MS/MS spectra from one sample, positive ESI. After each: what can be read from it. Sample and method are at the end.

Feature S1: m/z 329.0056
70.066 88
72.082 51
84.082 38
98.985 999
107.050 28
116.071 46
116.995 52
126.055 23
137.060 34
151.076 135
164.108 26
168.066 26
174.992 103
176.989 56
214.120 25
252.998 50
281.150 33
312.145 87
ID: By mass alone: 72.082 C4H10N+, 70.066 C4H8N+. Elutes at 105 s.

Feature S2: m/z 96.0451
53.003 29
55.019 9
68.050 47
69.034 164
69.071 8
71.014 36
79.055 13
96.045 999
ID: Precursor loses HCN to 69.034, CO to 68.050. By mass alone: 69.034 C4H5O+. Elutes at 106 s.

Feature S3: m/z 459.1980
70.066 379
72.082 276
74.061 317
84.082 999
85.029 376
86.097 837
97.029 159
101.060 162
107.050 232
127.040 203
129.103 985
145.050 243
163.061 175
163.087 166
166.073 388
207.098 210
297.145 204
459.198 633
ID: Precursor loses C6H10O5 to 297.145. By mass alone: 166.073 C6H8N5O+, 163.061 C6H11O5+, 145.050 C6H9O4+, 129.103 C6H13N2O+, 127.040 C6H7O3+, 107.050 C7H7O+, 101.060 C5H9O2+, 97.029 C5H5O2+, 86.097 C5H12N+, 85.029 C4H5O2+, 84.082 C5H10N+, 74.061 C3H8NO+, 72.082 C4H10N+, 70.066 C4H8N+. Possible markers: 163.061 (hexose oxonium), 86.097 (leucine or isoleucine immonium), 84.082 (lysine or pipecolate immonium). Elutes at 98 s.

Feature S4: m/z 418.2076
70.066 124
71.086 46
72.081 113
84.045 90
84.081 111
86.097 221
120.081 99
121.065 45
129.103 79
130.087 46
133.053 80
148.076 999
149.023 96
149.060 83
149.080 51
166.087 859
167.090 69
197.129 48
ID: Ion formula probably C19H32NO9+. Estimated probability 0.81. Elutes at 106 s.
Peak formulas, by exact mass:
- 70.066 C4H8N+
- 71.086 C5H11+
- 72.081 C4H10N+
- 84.045 C4H6NO+
- 84.081 C5H10N+
- 86.097 C5H12N+
- 120.081 C8H10N+
- 121.065 C8H9O+
- 130.087 C6H12NO2+
- 148.076 C9H10NO+
- 149.023 C8H5O3+
- 149.060 C9H9O2+
- 166.087 C9H12NO2+

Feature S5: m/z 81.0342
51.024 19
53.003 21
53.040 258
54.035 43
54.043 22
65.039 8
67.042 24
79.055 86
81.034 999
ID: Ion formula probably C5H5O+. Estimated probability 0.75. Elutes at 99 s.
Peak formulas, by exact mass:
- 51.024 C4H3+
- 53.003 C3HO+
- 53.040 C4H5+
- 81.034 C5H5O+ (precursor)

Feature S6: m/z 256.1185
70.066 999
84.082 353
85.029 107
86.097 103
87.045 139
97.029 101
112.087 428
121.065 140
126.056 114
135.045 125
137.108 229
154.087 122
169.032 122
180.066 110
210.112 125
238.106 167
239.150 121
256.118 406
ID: Ion formula probably C12H18NO5+. Estimated probability 0.85. Elutes at 101 s.
Peak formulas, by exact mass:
- 70.066 C4H8N+
- 84.082 C5H10N+
- 85.029 C4H5O2+
- 86.097 C5H12N+
- 87.045 C4H7O2+
- 97.029 C5H5O2+
- 121.065 C8H9O+
- 126.056 C6H8NO2+
- 135.045 C8H7O2+
- 154.087 C8H12NO2+
- 180.066 C9H10NO3+
- 256.118 C12H18NO5+ (precursor)

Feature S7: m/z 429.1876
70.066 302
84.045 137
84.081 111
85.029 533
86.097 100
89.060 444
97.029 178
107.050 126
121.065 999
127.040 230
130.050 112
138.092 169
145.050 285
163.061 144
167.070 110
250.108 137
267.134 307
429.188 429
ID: Likely formula C19H28N2O9 ([M+H]+, ion C19H29N2O9+). This scan alone may not settle the call. Estimated probability 0.91. Elutes at 103 s.
Peak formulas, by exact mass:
- 70.066 C4H8N+
- 84.045 C4H6NO+
- 84.081 C5H10N+
- 85.029 C4H5O2+
- 86.097 C5H12N+
- 89.060 C4H9O2+
- 97.029 C5H5O2+
- 107.050 C7H7O+
- 121.065 C8H9O+
- 127.040 C6H7O3+
- 130.050 C5H8NO3+
- 138.092 C8H12NO+
- 145.050 C6H9O4+
- 163.061 C6H11O5+
- 167.070 C9H11O3+
- 250.108 C13H16NO4+
- 429.188 C19H29N2O9+ (precursor)

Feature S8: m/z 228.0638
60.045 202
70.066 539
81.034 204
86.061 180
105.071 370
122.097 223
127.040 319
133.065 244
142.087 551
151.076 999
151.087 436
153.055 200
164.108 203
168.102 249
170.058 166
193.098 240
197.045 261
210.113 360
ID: By mass alone: 151.087 C8H11N2O+, 127.040 C6H7O3+, 105.071 C8H9+, 86.061 C4H8NO+, 81.034 C5H5O+. Elutes at 105 s.

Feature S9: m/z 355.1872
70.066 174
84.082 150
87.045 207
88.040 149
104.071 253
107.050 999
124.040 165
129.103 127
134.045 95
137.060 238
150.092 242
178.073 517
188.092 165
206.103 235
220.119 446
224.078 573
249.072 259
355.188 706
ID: By mass alone: 150.092 C9H12NO+, 129.103 C6H13N2O+, 124.040 C6H6NO2+, 107.050 C7H7O+, 104.071 C4H10NO2+, 88.040 C3H6NO2+, 87.045 C4H7O2+, 84.082 C5H10N+, 70.066 C4H8N+. Possible markers: 84.082 (lysine or pipecolate immonium), 70.066 (proline immonium). Elutes at 101 s.

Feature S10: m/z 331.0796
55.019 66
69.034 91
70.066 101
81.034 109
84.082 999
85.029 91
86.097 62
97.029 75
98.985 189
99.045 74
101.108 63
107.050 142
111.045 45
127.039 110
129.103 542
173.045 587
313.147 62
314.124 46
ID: By mass alone: 129.103 C6H13N2O+, 127.039 C6H7O3+, 107.050 C7H7O+, 101.108 C5H13N2+, 99.045 C5H7O2+, 97.029 C5H5O2+, 86.097 C5H12N+, 85.029 C4H5O2+, 84.082 C5H10N+, 81.034 C5H5O+, 69.034 C4H5O+. Possible markers: 84.082 (lysine or pipecolate immonium). Elutes at 100 s.

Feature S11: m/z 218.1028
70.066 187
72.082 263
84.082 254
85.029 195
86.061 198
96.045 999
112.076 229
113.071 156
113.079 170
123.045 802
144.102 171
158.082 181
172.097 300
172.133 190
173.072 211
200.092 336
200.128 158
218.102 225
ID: Likely formula C9H15NO5 ([M+H]+, ion C9H16NO5+). Estimated probability 0.85. Elutes at 99 s.
Peak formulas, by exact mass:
- 70.066 C4H8N+
- 72.082 C4H10N+
- 84.082 C5H10N+
- 85.029 C4H5O2+
- 86.061 C4H8NO+
- 96.045 C5H6NO+
- 112.076 C6H10NO+
- 123.045 C7H7O2+
- 144.102 C7H14NO2+
- 158.082 C7H12NO3+
- 172.097 C8H14NO3+
- 200.092 C9H14NO4+
- 218.102 C9H16NO5+ (precursor)

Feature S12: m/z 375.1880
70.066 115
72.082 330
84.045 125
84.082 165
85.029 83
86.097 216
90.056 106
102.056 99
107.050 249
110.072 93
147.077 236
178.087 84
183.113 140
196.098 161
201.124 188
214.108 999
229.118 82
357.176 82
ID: Ion formula probably C15H27N4O7+. Estimated probability 0.65. Elutes at 103 s.
Peak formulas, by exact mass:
- 70.066 C4H8N+
- 72.082 C4H10N+
- 84.045 C4H6NO+
- 84.082 C5H10N+
- 85.029 C4H5O2+
- 86.097 C5H12N+
- 90.056 C3H8NO2+
- 102.056 C4H8NO2+
- 107.050 C7H7O+
- 110.072 C5H8N3+
- 147.077 C5H11N2O3+
- 178.087 C10H12NO2+
- 183.113 C9H15N2O2+
- 196.098 C10H14NO3+
- 201.124 C9H17N2O3+
- 214.108 C10H16NO4+

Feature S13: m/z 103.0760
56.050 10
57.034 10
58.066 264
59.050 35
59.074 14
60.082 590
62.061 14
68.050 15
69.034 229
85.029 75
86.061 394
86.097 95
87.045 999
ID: Ion formula probably C5H11O2+. Some main peaks are unassigned, so the spectrum may be mixed. Elutes at 100 s.

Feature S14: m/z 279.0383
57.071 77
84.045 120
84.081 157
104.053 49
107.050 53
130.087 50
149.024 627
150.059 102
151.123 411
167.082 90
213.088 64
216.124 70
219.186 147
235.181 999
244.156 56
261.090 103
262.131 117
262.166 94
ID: By mass alone: 167.082 C8H11N2O2+, 149.024 C8H5O3+, 130.087 C6H12NO2+, 84.081 C5H10N+, 84.045 C4H6NO+. Possible markers: 149.024 (phthalate), 84.081 (lysine or pipecolate immonium). Elutes at 100 s.

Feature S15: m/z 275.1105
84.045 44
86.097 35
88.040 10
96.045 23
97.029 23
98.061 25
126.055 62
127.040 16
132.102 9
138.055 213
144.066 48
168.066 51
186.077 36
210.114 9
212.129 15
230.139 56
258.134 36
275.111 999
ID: By mass alone: 168.066 C8H10NO3+, 144.066 C6H10NO3+, 138.055 C7H8NO2+, 126.055 C6H8NO2+, 98.061 C5H8NO+, 97.029 C5H5O2+, 96.045 C5H6NO+, 86.097 C5H12N+, 84.045 C4H6NO+. Possible markers: 86.097 (leucine or isoleucine immonium), 84.045 (glutamate or glutamine fragment). Elutes at 102 s.

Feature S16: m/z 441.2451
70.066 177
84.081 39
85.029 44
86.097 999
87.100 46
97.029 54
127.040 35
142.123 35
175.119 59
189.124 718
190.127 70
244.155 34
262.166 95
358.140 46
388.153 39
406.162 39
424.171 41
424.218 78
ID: Tentative formulas, best first: C18H37N2O10+ (63% of fragment height). Assuming C18H37N2O10+: peaks explained: 262.166 C12H24NO5+, 189.124 C8H17N2O3+, 97.029 C5H5O2+, 86.097 C5H12N+, 85.029 C4H5O2+, 70.066 C4H8N+. Elutes at 102 s.

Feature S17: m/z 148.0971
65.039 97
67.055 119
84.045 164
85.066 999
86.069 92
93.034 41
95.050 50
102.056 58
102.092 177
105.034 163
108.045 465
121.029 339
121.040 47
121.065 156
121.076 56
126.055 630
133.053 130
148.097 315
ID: The ion is C6H14NO3+. Elutes at 102 s.

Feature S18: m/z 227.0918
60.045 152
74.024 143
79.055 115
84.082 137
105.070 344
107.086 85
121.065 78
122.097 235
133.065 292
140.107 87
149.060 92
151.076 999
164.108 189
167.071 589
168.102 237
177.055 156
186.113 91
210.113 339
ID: Precursor loses C2H4O2 to 167.071. By mass alone: 164.108 C10H14NO+, 122.097 C8H12N+, 121.065 C8H9O+, 107.086 C8H11+, 105.070 C8H9+, 84.082 C5H10N+, 79.055 C6H7+, 74.024 C2H4NO2+. Elutes at 99 s.

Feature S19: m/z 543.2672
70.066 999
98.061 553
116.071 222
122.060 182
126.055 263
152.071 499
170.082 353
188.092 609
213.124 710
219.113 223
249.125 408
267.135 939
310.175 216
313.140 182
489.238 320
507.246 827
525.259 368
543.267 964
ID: Tentative formulas, best first: C24H39N4O10+ (90% of fragment height). Precursor loses H2O to 525.259, 3 H2O to 489.238. By mass alone: 170.082 C8H12NO3+, 152.071 C8H10NO2+, 126.055 C6H8NO2+, 122.060 C7H8NO+, 116.071 C5H10NO2+, 98.061 C5H8NO+, 70.066 C4H8N+. Possible markers: 70.066 (proline immonium). Elutes at 103 s.

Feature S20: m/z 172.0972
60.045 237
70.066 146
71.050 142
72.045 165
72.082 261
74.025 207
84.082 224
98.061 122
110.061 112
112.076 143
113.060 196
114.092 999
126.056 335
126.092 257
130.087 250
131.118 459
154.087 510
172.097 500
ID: Likely formula C8H13NO3 ([M+H]+, ion C8H14NO3+). Estimated probability 0.80. Elutes at 104 s.
Peak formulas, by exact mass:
- 60.045 C2H6NO+
- 70.066 C4H8N+
- 71.050 C4H7O+
- 72.045 C3H6NO+
- 72.082 C4H10N+
- 74.025 C2H4NO2+
- 84.082 C5H10N+
- 98.061 C5H8NO+
- 110.061 C6H8NO+
- 112.076 C6H10NO+
- 113.060 C6H9O2+
- 114.092 C6H12NO+
- 126.056 C6H8NO2+
- 126.092 C7H12NO+
- 130.087 C6H12NO2+
- 154.087 C8H12NO2+
- 172.097 C8H14NO3+ (precursor)

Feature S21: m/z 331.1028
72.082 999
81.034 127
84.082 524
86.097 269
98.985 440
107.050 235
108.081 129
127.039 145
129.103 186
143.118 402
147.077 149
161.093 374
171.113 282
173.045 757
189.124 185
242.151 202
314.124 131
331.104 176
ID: By mass alone: 161.093 C6H13N2O3+, 147.077 C5H11N2O3+, 129.103 C6H13N2O+, 127.039 C6H7O3+, 108.081 C7H10N+, 107.050 C7H7O+, 86.097 C5H12N+, 84.082 C5H10N+, 81.034 C5H5O+, 72.082 C4H10N+. Possible markers: 86.097 (leucine or isoleucine immonium), 84.082 (lysine or pipecolate immonium). Elutes at 103 s.

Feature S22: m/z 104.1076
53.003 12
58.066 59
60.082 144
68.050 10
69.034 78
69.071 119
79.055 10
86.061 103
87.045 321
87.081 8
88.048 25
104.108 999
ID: The ion is C5H14NO+. Elutes at 104 s.

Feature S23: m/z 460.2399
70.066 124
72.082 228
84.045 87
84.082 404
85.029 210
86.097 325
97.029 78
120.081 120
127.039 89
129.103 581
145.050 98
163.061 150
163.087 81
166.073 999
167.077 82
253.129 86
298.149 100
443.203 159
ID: Ion formula probably C18H38NO12+. Another ion of the same compound would help confirm this. Estimated probability 0.79. Elutes at 101 s.
Peak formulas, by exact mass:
- 70.066 C4H8N+
- 72.082 C4H10N+
- 84.045 C4H6NO+
- 84.082 C5H10N+
- 85.029 C4H5O2+
- 86.097 C5H12N+
- 97.029 C5H5O2+
- 120.081 C8H10N+
- 127.039 C6H7O3+
- 145.050 C6H9O4+
- 163.061 C6H11O5+
- 166.073 C5H12NO5+
- 253.129 C10H21O7+

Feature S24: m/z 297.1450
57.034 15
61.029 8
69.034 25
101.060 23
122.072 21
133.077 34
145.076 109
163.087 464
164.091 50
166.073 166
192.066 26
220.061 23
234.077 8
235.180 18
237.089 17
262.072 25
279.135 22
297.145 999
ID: Likely formula C14H20N2O5 ([M+H]+, ion C14H21N2O5+). Likely class: Benzimidazoles. Estimated probability 0.86. Elutes at 102 s.
Ranked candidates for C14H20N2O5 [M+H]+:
- OCCc1nc2ccccc2n1CC(O)C(O)C(O)CO (in silico), p=0.17
- something else, p=0.83
Peak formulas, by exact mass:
- 69.034 C4H5O+
- 101.060 C5H9O2+
- 133.077 C8H9N2+
- 145.076 C9H9N2+
- 163.087 C9H11N2O+
- 166.073 C5H12NO5+
- 192.066 C10H10NO3+
- 220.061 C11H10NO4+
- 279.135 C14H19N2O4+
- 297.145 C14H21N2O5+ (precursor)

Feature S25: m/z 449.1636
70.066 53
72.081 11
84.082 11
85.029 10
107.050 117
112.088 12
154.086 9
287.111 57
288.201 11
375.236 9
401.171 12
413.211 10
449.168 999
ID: Tentative formulas, best first: C15H25N6O10+ (71% of fragment height). Precursor loses C6H10O5 to 287.111. By mass alone: 112.088 C5H10N3+, 107.050 C7H7O+, 85.029 C4H5O2+, 84.082 C5H10N+, 72.081 C4H10N+, 70.066 C4H8N+. Possible markers: 70.066 (proline immonium). Elutes at 105 s.

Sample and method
Organism: Cyrtopodium glutiniferum
Mass spectrometer: Q Exactive Plus
Preparation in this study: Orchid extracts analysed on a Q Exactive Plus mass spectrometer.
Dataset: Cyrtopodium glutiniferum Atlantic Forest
